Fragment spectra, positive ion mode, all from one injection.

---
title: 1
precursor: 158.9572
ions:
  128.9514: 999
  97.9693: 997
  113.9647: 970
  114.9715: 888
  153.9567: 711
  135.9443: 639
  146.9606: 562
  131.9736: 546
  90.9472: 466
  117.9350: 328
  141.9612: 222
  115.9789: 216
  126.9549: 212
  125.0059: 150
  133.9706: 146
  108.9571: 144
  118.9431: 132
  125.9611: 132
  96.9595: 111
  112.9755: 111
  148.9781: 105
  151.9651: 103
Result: Likely inorganic or metal-containing ion. (p = 0.80). Retention 899 s.

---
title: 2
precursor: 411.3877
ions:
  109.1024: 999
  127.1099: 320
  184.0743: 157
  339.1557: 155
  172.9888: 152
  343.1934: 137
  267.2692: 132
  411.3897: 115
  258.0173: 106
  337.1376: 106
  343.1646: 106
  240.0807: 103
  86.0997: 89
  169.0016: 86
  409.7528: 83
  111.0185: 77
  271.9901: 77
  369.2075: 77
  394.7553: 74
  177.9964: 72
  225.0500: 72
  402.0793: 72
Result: No confident match or formula. Retention 550 s.

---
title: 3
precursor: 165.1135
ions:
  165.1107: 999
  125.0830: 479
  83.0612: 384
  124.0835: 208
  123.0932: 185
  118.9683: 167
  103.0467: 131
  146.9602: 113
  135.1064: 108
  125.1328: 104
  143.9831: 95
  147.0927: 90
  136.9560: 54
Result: Possibly a dimer of the ion at 83.0612. Retention 876 s.

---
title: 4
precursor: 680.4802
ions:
  663.4567: 999  # C42H64O4P+ (NH3 lost)
  677.4082: 499
  664.4572: 479
  439.2084: 375
  495.2664: 360  # C30H40O4P+
  607.3947: 316  # C38H56O4P+ (C4H11N lost)
  551.3267: 278  # C34H48O4P+
  608.3947: 208
  496.2722: 195
  678.4137: 190
  665.4673: 138
  383.1398: 121  # C22H24O4P+
  552.3362: 98
  327.0766: 90  # C18H16O4P+
  440.2083: 74
  631.4149: 46
  608.2969: 41
  664.3907: 31
  307.1191: 30
  632.4066: 28
  80.9472: 27
  264.8494: 26
Result: Likely Tris(2,4-di-tert-butylphenyl)phosphate, CC(C)(C)c1ccc(OP(=O)(Oc2ccc(C(C)(C)C)cc2C(C)(C)C)Oc2ccc(C(C)(C)C)cc2C(C)(C)C)c(C(C)(C)C)c1 or a close isomer (C42H63O4P, [M+NH4]+). (p = 0.82). Retention 777 s.
Ranked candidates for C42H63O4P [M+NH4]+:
  Tris(2,4-di-tert-butylphenyl)phosphate, CC(C)(C)c1ccc(OP(=O)(Oc2ccc(C(C)(C)C)cc2C(C)(C)C)Oc2ccc(C(C)(C)C)cc2C(C)(C)C)c(C(C)(C)C)c1 (38%)
  none of these (62%)

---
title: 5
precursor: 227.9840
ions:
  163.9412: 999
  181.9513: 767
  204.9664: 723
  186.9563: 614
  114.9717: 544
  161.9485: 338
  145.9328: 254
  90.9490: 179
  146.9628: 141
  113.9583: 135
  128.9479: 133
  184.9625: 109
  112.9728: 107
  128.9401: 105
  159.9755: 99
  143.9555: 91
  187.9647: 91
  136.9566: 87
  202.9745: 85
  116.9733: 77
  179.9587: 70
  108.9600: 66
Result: Likely inorganic or metal-containing ion. (p = 0.80). Retention 900 s.

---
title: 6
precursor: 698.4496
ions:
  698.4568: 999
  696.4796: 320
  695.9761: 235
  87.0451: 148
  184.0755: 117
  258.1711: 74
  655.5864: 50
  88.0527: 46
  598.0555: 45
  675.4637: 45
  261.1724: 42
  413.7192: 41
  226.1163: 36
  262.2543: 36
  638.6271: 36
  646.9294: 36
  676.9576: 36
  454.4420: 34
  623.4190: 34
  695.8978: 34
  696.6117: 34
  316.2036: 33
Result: Neutral losses: C2H5NO2 to 623.4190. Retention 578 s.

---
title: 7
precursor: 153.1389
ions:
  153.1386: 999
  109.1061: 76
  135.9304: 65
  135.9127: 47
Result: Tentative composition C9H17N2+. Retention 697 s.

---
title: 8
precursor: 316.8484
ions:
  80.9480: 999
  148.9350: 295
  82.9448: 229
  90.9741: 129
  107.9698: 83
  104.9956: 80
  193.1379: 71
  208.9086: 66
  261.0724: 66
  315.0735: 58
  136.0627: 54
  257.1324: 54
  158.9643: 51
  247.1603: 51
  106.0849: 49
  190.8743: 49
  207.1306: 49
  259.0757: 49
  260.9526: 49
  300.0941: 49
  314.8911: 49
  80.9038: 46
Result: Likely inorganic or metal-containing ion. This scan alone may not settle the call. (p = 0.72). Retention 801 s.

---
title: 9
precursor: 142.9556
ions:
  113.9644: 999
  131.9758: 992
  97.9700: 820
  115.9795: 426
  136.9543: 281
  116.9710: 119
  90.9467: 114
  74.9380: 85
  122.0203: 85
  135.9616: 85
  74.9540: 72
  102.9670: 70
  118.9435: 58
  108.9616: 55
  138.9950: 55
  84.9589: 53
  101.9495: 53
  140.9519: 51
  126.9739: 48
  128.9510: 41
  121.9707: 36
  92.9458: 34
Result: Likely inorganic or metal-containing ion. (p = 0.80). Retention 899 s.

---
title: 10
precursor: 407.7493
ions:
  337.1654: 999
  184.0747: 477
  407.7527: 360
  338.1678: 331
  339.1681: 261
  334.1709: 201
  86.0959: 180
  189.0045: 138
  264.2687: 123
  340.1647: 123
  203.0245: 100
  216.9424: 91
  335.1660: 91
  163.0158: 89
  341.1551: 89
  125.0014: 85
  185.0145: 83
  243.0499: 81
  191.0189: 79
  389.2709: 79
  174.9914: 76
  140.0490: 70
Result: Unassigned. Retention 557 s.

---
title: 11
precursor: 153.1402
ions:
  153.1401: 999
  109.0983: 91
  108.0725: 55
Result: Tentative composition C9H17N2+. This scan alone may not settle the call. Retention 838 s.

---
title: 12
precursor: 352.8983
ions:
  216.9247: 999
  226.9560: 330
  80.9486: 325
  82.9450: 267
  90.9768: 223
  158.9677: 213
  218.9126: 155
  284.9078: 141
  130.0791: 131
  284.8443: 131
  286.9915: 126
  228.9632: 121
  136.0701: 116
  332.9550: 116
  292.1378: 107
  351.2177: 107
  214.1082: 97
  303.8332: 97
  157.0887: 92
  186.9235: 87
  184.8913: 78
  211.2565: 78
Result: Likely inorganic or metal-containing ion. This scan alone may not settle the call. (p = 0.77). Retention 870 s.

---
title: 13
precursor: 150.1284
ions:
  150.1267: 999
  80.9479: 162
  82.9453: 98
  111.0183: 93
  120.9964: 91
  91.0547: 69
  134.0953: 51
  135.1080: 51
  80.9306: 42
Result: Tentative composition C10H16N+. Retention 843 s.

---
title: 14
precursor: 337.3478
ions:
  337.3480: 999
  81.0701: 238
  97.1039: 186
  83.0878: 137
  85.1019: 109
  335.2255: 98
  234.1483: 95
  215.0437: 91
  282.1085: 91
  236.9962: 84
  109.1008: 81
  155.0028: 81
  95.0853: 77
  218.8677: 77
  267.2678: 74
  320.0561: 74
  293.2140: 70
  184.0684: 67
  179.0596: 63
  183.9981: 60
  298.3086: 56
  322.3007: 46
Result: Unknown. Retention 587 s.

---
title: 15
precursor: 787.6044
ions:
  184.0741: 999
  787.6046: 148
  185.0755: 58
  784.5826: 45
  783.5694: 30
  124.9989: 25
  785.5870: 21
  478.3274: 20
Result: Composition C44H85NO8P+; not identified further. What was isolated is the M+1 isotope of that ion. (p = 0.96). Retention 560 s.

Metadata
Source: Mus musculus
MS platform: Bruker impact HD (Q-TOF)
Preparation in this study: Untargeted LC-MS/MS on a Bruker impact HD Q-TOF of extracts from maternal and fetal tissues, serum, urine, feces and cecal content.
This injection: material: serum; time: embryonic day 17.5
Dataset: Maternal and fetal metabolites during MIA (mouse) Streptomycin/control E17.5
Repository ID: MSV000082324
